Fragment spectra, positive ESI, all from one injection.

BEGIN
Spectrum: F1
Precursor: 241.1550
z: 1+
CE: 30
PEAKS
(58.0661, 7)[C3H8N+]  (84.0815, 5)[C5H10N+]
(128.1073, 9)[C7H14NO+]  (196.0969, 11)[C10H14NO3+ (loss of C2H7N)]
(241.1546, 999)[C12H21N2O3+ precursor]
END
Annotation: Tentative composition C12H21N2O3+. Confidence 0.88. RT = 13 s

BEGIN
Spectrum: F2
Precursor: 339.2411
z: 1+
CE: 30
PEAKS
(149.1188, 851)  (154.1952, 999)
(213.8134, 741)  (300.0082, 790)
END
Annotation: Tentative composition C17H36KN2O2+. This ion alone may not settle the call. Some main peaks are unassigned, so the spectrum may be mixed. RT = 37 s

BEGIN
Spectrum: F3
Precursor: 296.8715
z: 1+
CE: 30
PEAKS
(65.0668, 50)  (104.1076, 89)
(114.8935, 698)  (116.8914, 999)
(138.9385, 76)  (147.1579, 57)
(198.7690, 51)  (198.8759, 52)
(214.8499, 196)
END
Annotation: Likely inorganic or metal-containing ion. Confidence 0.80. RT = 18 s

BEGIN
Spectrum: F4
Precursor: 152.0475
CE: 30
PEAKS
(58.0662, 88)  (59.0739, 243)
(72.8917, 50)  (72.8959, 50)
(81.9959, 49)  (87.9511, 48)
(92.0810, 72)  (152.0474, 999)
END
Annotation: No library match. Formula candidates: C5H11ClNO2+ (score 0.09, explains 41%). Small ions: 58.0662 C3H8N+. RT = 4 s

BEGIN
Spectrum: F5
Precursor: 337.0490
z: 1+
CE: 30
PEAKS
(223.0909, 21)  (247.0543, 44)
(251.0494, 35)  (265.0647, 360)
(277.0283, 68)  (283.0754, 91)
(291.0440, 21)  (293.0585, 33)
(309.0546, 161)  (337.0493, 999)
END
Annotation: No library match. No confident formula. Precursor loses C2H4O2 to 277.0283. RT = 13 s

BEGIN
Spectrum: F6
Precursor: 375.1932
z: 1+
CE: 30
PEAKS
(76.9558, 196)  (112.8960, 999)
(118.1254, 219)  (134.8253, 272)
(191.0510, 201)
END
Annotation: Tentative composition C20H32KO4+. Some main peaks are unassigned, so the spectrum may be mixed. The spectrum may be mixed. RT = 25 s

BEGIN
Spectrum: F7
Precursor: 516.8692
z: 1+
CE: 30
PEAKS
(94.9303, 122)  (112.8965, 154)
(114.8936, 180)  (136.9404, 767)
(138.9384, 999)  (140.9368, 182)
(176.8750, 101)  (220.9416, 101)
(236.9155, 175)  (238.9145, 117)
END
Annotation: Likely inorganic or metal-containing ion. Confidence 0.80. RT = 18 s

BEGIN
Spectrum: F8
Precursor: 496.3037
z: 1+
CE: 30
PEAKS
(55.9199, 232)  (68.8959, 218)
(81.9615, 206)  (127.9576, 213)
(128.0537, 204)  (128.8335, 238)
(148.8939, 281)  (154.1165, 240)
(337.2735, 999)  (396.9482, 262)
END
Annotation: Tentative composition C23H47NO8P+. This ion alone may not settle the call. Some main peaks are unassigned, so the spectrum may be mixed. RT = 37 s

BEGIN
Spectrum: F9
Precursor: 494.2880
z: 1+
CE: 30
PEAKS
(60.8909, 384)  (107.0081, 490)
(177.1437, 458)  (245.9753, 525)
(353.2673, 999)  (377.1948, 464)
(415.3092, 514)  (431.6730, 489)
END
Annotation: Tentative composition C23H45NO8P+. A better scan would help confirm this. Some main peaks are unassigned, so the spectrum may be mixed. RT = 40 s

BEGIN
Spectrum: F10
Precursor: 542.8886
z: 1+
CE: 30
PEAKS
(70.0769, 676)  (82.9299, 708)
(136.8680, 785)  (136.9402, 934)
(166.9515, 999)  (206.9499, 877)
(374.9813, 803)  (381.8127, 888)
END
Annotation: Likely inorganic or metal-containing ion. Confidence 0.65. RT = 23 s

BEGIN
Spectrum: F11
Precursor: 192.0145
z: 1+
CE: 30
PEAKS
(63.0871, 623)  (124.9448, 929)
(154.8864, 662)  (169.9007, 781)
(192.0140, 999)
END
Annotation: Likely inorganic or metal-containing ion. Confidence 0.65. The spectrum may be mixed. RT = 19 s

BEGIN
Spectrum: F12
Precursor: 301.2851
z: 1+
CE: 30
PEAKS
(65.9697, 78)  (82.9972, 77)
(136.9403, 427)  (240.2327, 999)[C15H30NO+ (loss of C2H7NO)]
(243.7663, 94)
END
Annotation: C17H37N2O2+; most likely C17H36N2O2 as [M+H]+. No structure assigned. Confidence 0.81. The spectrum may be mixed. RT = 40 s.
Possible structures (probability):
lauramidopropyl dimethylamine oxide, CCCCCCCCCCCC(=O)NCCC[N+](C)(C)[O-] as [M+H]+ (47%)
3-(dodecanoylamino)propyl-hydroxy-dimethylazanium, CCCCCCCCCCCC(=O)NCCC[N+](C)(C)O as [M]+ (3%)
other (50%)

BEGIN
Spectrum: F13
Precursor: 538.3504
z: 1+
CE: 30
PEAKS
(50.9567, 168)  (55.9868, 175)
(104.1076, 367)[C5H14NO+]  (143.0005, 226)
(184.0735, 999)[C5H15NO4P+]  (268.7678, 220)
(374.2066, 266)
END
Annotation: Tentatively the lipid LPC 18:1;O (C26H52NO8P, [M+H]+). Confidence 0.51. RT = 33 s

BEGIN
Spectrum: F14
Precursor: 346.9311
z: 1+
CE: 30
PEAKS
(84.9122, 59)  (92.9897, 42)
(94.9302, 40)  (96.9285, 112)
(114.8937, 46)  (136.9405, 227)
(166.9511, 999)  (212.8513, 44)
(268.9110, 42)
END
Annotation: Likely inorganic or metal-containing ion. Confidence 0.80. RT = 17 s

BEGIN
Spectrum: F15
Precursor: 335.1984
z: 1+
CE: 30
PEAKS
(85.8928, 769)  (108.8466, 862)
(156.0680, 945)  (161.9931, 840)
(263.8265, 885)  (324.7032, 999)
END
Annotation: Tentative composition C18H32KO3+. This ion alone may not settle the call. Some main peaks are unassigned, so the spectrum may be mixed. RT = 43 s

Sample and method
Organism or sample type: Homo sapiens
Acquired on: Thermo Q Exactive Orbitrap
Material: whole blood
Method: reversed-phase C18, positive mode
Clinical group: healthy control
Extract: methanol
Sample: sample source: Whole blood; chromatography: Reversed phase; Phenomenex Kinetex C18 (30 x 2.1mm,1.7um)
Project: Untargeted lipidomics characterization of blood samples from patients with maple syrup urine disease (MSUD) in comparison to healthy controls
